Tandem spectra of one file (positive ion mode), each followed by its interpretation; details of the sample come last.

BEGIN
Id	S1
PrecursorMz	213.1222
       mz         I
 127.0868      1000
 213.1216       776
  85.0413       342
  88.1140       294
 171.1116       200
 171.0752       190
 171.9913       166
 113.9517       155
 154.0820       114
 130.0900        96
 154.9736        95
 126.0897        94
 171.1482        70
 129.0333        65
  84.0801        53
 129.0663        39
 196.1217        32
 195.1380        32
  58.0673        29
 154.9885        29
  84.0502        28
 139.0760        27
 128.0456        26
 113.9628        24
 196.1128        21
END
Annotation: Losses from the precursor: C2H2O to 171.1116, C3H6 to 171.0752. RT = 943 s

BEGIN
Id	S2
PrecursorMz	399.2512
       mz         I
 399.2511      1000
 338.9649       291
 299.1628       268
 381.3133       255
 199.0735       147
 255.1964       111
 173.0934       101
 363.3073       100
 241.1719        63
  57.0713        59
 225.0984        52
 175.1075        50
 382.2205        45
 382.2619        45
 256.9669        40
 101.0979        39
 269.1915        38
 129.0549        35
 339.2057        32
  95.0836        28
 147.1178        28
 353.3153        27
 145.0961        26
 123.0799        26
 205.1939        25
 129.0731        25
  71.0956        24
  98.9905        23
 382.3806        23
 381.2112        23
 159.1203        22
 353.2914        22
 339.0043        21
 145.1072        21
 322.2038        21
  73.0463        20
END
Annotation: Main product ions: 299.1628 C12H28O6P+, 255.1964 C15H27O3+, 199.0735 C6H16O5P+, 129.0549 C6H9O3+. Best ion formula, uncertain: C18H40O7P+. RT = 472 s

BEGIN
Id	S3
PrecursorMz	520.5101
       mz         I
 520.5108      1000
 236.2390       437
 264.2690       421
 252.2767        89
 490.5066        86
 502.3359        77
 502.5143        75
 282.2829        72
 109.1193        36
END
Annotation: Ion formula C34H66NO2+; adduct and structure open. Likely class: Sphingolipids. A better scan would help confirm this. Confidence 0.98. RT = 412 s

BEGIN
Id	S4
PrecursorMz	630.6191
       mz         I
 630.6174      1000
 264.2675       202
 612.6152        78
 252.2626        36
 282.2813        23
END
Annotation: Ion formula C42H80NO2+; adduct and structure open. A better scan would help confirm this. RT = 459 s

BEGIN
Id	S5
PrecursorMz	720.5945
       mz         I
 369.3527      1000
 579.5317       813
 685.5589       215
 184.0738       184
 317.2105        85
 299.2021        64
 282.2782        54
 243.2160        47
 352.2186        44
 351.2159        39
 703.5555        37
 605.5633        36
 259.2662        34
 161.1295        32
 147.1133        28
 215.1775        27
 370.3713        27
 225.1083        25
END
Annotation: Losses from the precursor: H2O + NH3 to 685.5589. Main product ions: 685.5589 C47H73O3+, 369.3527 C27H45+. Tentatively CCCCCC(O)C=CC1C(=O)C=CC1CC=CCCCC(=O)OC1CCC2(C)C(=CCC3C2CCC2(C)C(C(C)CCCC(C)C)CCC32)C1 (C47H74O4, [M+NH4]+). Likely class: Steroids and steroid derivatives. Confidence 0.70. RT = 498 s.
Candidates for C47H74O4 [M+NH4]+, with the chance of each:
  CCCCCC(O)C=CC1C(=O)C=CC1CC=CCCCC(=O)OC1CCC2(C)C(=CCC3C2CCC2(C)C(C(C)CCCC(C)C)CCC32)C1 (0.70)
  not listed (0.30)

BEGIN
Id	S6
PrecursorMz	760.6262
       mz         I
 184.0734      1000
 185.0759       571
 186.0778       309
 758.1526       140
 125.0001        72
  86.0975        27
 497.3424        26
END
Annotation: Best ion formula, uncertain: C42H85N3O6P+. The selected precursor is its M+2 isotope peak. RT = 378 s

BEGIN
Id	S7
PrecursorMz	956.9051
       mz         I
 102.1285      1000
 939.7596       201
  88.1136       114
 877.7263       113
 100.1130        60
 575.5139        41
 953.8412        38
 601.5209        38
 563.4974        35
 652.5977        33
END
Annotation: Small ions: 102.1285 C6H16N+, 100.1130 C6H14N+. RT = 616 s

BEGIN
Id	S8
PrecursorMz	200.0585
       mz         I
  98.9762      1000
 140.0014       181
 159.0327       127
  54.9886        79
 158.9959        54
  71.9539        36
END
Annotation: Likely calcium adduct ion: CaC7H14NO3+. Confidence 0.58. RT = 858 s

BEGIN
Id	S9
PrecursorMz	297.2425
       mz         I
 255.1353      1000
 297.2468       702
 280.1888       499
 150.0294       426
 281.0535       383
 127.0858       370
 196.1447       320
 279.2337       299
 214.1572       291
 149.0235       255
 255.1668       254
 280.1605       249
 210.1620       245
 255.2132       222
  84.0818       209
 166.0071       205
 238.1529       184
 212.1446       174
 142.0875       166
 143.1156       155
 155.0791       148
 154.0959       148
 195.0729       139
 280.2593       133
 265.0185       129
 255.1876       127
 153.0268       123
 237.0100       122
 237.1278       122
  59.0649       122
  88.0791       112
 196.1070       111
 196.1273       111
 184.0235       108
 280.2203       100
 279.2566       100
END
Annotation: Small ions: 84.0818 C5H10N+. RT = 996 s

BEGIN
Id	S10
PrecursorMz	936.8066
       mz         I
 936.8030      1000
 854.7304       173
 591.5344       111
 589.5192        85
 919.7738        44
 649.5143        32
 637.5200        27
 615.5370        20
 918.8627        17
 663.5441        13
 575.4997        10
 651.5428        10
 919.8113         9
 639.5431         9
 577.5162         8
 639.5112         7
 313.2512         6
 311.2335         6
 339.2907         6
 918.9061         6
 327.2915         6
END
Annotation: Peaks explained: 919.7738 C60H103O6+, 591.5344 C38H71O4+, 589.5192 C38H69O4+. Ion formula C60H106NO6+; adduct and structure open. Likely class: Glycerolipids. Confidence 0.99. RT = 621 s

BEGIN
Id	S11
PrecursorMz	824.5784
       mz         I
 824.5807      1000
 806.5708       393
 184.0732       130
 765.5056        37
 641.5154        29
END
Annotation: Losses from the precursor: H2O to 806.5708. Assigned ions: 806.5708 C46H81NO8P+, 765.5056 C43H74O9P+, 184.0732 C5H15NO4P+. A weak lead: PC 38:5;O, C46H82NO9P, [M+H]+. Confidence 0.58. RT = 317 s

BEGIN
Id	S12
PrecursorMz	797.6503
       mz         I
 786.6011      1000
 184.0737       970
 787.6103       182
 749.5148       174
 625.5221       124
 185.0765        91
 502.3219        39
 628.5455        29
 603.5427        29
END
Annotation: Ion formula C46H90N2O6P+; adduct and structure open. RT = 416 s

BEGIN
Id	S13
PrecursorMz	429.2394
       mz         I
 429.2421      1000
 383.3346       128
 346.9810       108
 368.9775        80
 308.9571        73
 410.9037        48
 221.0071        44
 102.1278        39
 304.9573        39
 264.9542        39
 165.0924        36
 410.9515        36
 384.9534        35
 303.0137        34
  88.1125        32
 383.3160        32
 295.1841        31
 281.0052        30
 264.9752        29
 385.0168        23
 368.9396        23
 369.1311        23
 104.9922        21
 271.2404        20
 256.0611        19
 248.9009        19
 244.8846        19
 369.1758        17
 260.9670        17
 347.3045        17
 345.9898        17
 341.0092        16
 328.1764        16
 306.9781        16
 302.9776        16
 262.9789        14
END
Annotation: Small ions: 102.1278 C6H16N+, 88.1125 C5H14N+. RT = 1063 s

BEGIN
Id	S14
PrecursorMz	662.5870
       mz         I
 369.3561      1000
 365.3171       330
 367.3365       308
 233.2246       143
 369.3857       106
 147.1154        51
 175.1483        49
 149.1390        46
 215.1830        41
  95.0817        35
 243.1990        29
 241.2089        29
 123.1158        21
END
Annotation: Ion formula C45H76NO2+; adduct and structure open. A better scan would help confirm this. RT = 623 s

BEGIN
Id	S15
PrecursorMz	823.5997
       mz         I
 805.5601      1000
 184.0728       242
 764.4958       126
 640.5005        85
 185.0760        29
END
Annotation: Best ion formula, uncertain: C46H84N2O8P+. Another ion of the same compound would help confirm this. Confidence 0.57. RT = 276 s

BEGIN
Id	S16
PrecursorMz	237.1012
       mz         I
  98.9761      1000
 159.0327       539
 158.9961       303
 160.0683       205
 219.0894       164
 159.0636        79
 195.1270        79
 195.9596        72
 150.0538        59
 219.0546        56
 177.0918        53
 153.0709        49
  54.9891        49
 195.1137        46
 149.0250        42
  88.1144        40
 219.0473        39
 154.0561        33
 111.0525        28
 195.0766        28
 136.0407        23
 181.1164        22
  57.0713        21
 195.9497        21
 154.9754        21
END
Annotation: Reads as metal adduct ion. Confidence 0.64. RT = 1002 s

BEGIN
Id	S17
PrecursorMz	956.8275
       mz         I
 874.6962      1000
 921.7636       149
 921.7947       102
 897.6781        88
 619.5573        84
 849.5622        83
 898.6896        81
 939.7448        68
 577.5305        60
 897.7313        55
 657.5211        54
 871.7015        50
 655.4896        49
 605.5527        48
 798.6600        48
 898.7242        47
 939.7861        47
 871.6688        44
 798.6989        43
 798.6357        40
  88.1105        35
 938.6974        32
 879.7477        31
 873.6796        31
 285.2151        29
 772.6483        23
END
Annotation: Losses from the precursor: H2O + NH3 to 921.7947. Best ion formula, uncertain: C60H110NO7+. Another ion of the same compound would help confirm this. RT = 588 s

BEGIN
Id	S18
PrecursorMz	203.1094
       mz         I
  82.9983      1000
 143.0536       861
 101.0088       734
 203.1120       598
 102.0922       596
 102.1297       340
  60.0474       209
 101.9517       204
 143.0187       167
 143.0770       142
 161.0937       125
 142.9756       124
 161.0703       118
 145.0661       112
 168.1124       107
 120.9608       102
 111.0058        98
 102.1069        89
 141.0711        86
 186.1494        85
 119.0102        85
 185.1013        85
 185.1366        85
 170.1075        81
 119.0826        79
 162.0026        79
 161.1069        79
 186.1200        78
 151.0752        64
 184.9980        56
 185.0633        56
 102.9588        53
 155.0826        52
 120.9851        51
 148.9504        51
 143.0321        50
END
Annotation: Small ions: 141.0711 C11H9+. RT = 981 s

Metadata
Source given for the study: Homo sapiens
Dataset: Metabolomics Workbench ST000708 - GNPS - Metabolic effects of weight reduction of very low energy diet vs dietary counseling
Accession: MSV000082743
